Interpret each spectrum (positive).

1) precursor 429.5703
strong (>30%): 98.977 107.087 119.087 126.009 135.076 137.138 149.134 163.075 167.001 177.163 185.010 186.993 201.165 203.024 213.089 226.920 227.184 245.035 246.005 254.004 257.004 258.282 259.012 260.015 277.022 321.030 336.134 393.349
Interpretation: Fragments with one fitting formula: 149.134 C11H17+, 107.087 C8H11+. RT = 322 s

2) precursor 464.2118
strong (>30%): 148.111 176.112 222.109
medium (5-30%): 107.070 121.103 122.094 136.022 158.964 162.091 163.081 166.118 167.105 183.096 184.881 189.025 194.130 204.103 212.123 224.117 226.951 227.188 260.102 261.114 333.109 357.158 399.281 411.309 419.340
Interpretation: Fragments with one fitting formula: 121.103 C9H13+, 107.070 C4H11O3+. RT = 492 s

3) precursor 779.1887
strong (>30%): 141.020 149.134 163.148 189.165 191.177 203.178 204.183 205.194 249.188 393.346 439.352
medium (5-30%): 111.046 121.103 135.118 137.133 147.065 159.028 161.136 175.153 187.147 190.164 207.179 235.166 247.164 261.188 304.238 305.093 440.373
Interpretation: Fragments with one fitting formula: 149.134 C11H17+, 135.118 C10H15+, 121.103 C9H13+, 111.046 C6H7O2+. RT = 276 s

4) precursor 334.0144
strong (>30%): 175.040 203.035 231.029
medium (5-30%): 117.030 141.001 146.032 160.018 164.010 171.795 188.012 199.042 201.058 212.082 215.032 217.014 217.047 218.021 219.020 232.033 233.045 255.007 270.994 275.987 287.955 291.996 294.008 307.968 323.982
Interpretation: Formula candidates: C10H12N3O6S2+, score 0.25. RT = 287 s

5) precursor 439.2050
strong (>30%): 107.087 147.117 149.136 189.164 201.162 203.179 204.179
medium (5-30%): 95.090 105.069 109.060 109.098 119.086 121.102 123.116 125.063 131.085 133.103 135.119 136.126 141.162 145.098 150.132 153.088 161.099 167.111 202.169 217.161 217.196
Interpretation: Fragments with one fitting formula: 135.119 C10H15+, 121.102 C9H13+, 107.087 C8H11+. RT = 274 s

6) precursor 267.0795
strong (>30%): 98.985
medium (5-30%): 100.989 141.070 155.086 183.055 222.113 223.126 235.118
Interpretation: Formula candidates: C13H16O4P+, score 0.11. RT = 350 s

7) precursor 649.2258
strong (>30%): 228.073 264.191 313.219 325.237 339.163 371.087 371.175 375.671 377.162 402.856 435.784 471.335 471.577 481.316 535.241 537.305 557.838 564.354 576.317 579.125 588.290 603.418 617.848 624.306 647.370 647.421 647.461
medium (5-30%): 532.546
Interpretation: No annotation. RT = 386 s

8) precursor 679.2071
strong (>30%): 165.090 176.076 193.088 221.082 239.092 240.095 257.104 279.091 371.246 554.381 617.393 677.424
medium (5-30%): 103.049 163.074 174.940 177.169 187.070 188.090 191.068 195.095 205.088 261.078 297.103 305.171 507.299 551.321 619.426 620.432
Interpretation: Unknown. RT = 501 s

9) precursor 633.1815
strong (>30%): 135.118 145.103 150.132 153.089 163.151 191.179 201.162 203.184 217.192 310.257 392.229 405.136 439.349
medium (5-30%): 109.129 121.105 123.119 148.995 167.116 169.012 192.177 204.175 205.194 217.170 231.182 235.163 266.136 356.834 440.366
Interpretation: Fragments with one fitting formula: 135.118 C10H15+, 123.119 C9H15+. RT = 278 s

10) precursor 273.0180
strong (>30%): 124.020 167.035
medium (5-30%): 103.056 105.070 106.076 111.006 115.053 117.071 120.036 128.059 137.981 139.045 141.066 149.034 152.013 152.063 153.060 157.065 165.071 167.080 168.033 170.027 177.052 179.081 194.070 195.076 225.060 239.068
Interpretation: Formula candidates: C10H10FN2O2S2+, score 0.68; C9H9N2O6S+, score 0.16. The first would be C10H9FN2O2S2 as [M+H]+. Under C10H10FN2O2S2+: main product ions: 170.027 C7H8NO2S+, 167.035 C9H8FS+, 165.071 C10H10FO+, 152.013 C7H3FNO2+, 149.034 C7H5N2O2+, 141.066 C6H9N2O2+, 115.053 C9H7+. RT = 331 s

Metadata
MS platform: maXis
Study design: Spectral library of NIH Natural Product Library compounds, each acquired as a single pure compound at 10 µM in methanol by LC-MS/MS. There is no biological comparison; the runs serve as reference spectra.
Sample metadata: method: Bruker maXis qTOF, positive ESI, C18 reversed phase LC-MS/MS; run type: standard; material: natural product library compound MLS001141399
Project: NIH Natural Products Library
